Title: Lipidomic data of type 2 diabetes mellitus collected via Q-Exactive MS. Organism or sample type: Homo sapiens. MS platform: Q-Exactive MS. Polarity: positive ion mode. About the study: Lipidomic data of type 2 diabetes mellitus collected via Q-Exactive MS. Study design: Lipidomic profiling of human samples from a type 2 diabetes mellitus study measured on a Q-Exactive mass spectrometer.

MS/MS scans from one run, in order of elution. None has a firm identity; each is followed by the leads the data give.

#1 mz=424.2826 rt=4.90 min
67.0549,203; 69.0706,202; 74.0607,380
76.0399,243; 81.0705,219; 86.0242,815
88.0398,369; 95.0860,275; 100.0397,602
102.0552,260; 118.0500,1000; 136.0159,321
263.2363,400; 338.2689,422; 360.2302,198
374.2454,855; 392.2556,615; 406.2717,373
Ranked ion formulas (unconfirmed): C20H43NO6P+ 0.86. If right, neutral C20H42NO6P, [M+H]+. Assuming C20H43NO6P+: assigned ions: 406.2717 C20H41NO5P+, 374.2454 C19H37NO4P+, 360.2302 C18H35NO4P+, 136.0159 C3H7NO3P+, 118.0500 C4H8NO3+, 102.0552 C4H8NO2+, 100.0397 C4H6NO2+, 95.0860 C7H11+, 88.0398 C3H6NO2+, 86.0242 C3H4NO2+, 81.0705 C6H9+, 76.0399 C2H6NO2+, 74.0607 C3H8NO+, 69.0706 C5H9+, 67.0549 C5H7+.

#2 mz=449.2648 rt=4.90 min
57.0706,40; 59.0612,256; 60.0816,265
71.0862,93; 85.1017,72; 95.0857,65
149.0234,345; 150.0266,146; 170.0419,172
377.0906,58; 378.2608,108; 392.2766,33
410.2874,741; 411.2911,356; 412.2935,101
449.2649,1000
Low-mass fragments fit 149.0234 C8H5O3+, 95.0857 C7H11+, 85.1017 C6H13+, 71.0862 C5H11+.

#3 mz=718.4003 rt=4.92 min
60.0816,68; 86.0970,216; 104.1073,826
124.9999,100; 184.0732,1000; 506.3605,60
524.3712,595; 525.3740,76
Low-mass fragments fit 104.1073 C5H14NO+, 86.0970 C5H12N+.

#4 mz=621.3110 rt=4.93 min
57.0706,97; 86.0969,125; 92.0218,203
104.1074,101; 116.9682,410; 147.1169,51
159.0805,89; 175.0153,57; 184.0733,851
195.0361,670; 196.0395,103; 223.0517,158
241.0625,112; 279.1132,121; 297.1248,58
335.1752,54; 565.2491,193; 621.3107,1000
Mass differences fit C4H8 to 565.2491. Low-mass fragments fit 159.0805 C11H11O+, 147.1169 C11H15+, 104.1074 C5H14NO+, 86.0969 C5H12N+, 57.0706 C4H9+.

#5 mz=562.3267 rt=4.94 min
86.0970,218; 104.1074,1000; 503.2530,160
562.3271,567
Tentatively the lipid LPC 18:0 (C26H54NO7P, [M+K]+).
Peak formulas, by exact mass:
  562.3271 = precursor
  104.1074 = C5H14NO+
  86.0970 = C5H12N+

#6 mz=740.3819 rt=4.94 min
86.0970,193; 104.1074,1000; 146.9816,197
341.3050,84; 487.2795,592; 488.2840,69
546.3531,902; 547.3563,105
Low-mass fragments fit 104.1074 C5H14NO+, 86.0970 C5H12N+.

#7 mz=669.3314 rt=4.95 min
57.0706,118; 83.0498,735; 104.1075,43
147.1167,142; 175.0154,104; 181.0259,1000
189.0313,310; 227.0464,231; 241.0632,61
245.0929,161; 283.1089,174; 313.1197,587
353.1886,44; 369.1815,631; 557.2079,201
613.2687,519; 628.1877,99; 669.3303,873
Ion C34H55O9P2+, likely [M+H]+ of C34H54O9P2; structure open.
Chance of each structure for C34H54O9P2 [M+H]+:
  0.19 COP(=O)(OCC1(CO)COP(=O)(Oc2ccc(C(C)(C)C)cc2C(C)(C)C)OC1)Oc1ccc(C(C)(C)C)cc1C(C)(C)C (in silico)
  0.81 not listed
Peak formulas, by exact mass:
  669.3303 = precursor
  557.2079 = C26H39O9P2+
  353.1886 = C19H30O4P+
  241.0632 = C11H14O4P+
  189.0313 = C7H10O4P+
  181.0259 = C5H10O5P+
  175.0154 = C6H8O4P+
  147.1167 = C11H15+
  83.0498 = C5H7O+
  57.0706 = C4H9+

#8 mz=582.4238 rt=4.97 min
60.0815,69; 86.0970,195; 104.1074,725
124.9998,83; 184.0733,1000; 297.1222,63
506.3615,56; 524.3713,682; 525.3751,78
Low-mass fragments fit 104.1074 C5H14NO+, 86.0970 C5H12N+.
